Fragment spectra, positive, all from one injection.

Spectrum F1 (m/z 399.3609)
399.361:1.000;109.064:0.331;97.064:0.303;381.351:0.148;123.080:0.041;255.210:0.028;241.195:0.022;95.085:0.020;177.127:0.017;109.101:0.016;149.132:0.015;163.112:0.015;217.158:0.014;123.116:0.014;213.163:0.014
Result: Tentatively campest-4-en-3-one, CC(C)C(C)CCC(C)C1CCC2C3CCC4=CC(=O)CCC4(C)C3CCC12C (C28H46O, [M+H]+). Class: Steroids and steroid derivatives. It comes off at 19.5 min.
Candidates for C28H46O [M+H]+, with the chance of each: campest-4-en-3-one, CC(C)C(C)CCC(C)C1CCC2C3CCC4=CC(=O)CCC4(C)C3CCC12C 0.68; CCC(C)CCCC(C)C1CCC2C3CCC4=CC(=O)CCC4(C)C3CCC12C 0.03; other 0.29
Fragment ions: 399.361: C28H47O+ precursor; 381.351: C28H45+ (loss of H2O); 255.210: C19H27+; 241.195: C18H25+; 217.158: C15H21O+; 213.163: C16H21+; 177.127: C12H17O+; 163.112: C11H15O+; 149.132: C11H17+; 123.116: C9H15+; 123.080: C8H11O+; 109.101: C8H13+; 109.064: C7H9O+; 97.064: C6H9O+; 95.085: C7H11+

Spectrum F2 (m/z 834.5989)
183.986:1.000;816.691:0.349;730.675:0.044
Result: Best ion formula, uncertain: C48H85NO8P+. A better scan would help confirm this. Much of the strong signal is not assigned to this ion. It comes off at 19.6 min.

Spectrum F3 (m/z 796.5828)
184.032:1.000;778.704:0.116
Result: Best ion formula, uncertain: C45H83NO8P+. It comes off at 19.6 min.

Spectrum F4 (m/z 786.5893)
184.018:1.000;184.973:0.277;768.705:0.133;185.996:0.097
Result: Best ion formula, uncertain: C44H83NO8P+. What was isolated is the M+2 isotope of that ion. It comes off at 19.6 min.

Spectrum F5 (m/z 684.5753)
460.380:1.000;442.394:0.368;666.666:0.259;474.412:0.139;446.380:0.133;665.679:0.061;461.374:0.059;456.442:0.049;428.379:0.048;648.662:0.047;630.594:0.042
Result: Composition C40H78NO7+; not identified further. A better scan would help confirm this. It comes off at 19.7 min.

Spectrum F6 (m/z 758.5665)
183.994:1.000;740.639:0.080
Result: Likely the lipid PC 34:2 (C42H80NO8P, [M+H]+). It comes off at 19.8 min.

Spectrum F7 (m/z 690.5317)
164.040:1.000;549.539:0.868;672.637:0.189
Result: Reads as inorganic or metal-containing ion. It comes off at 19.8 min.

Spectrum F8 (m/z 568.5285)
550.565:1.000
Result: Best ion formula, uncertain: C35H70NO4+. Much of the strong signal is not assigned to this ion. It comes off at 19.8 min.

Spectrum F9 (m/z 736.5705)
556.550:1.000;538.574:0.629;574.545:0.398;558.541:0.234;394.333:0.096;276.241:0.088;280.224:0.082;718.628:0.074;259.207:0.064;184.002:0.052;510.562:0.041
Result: Composition C43H78NO8+; not identified further. A better scan would help confirm this. It comes off at 19.8 min.

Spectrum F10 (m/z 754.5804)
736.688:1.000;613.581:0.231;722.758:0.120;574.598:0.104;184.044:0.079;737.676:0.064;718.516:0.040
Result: Best ion formula, uncertain: C43H80NO9+. Another ion of the same compound would help confirm this. Much of the strong signal is not assigned to this ion. It comes off at 19.9 min.

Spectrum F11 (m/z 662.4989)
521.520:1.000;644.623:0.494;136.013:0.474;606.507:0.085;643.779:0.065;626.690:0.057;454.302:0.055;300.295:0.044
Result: Reads as inorganic or metal-containing ion. A better scan would help confirm this. It comes off at 20.0 min.

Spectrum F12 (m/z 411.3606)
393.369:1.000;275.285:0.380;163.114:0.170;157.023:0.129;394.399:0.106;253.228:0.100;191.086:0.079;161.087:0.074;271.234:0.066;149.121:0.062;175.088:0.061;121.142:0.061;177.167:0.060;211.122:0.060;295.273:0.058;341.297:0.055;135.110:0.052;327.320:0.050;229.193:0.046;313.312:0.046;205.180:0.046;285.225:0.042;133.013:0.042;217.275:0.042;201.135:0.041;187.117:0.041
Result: Best ion formula, uncertain: C29H47O+. A better scan would help confirm this. Much of the strong signal is not assigned to this ion. It comes off at 20.0 min.

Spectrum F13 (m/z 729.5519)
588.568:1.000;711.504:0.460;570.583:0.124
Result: A weak lead: PE-Cer 38:3;O3, C40H77N2O7P, [M+H]+. A better scan would help confirm this. It comes off at 20.0 min.
Fragment ions: 588.568: C39H74NO2+

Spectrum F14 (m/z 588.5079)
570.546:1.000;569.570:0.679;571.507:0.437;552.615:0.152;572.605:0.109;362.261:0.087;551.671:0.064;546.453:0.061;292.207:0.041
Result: Reads as inorganic or metal-containing ion. A better scan would help confirm this. It comes off at 20.1 min.

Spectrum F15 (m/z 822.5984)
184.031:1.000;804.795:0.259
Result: Best ion formula, uncertain: C47H85NO8P+. It comes off at 20.1 min.

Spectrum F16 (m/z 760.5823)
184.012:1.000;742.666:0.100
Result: Best ion formula, uncertain: C42H83NO8P+. It comes off at 20.1 min.

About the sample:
Source given for the study: soil microbial community
Instrument: LTQ Orbitrap Velos Pro
Method: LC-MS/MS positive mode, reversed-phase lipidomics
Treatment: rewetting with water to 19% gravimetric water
Material: arid grassland soil
Time: 10 min after wet-up
Dataset: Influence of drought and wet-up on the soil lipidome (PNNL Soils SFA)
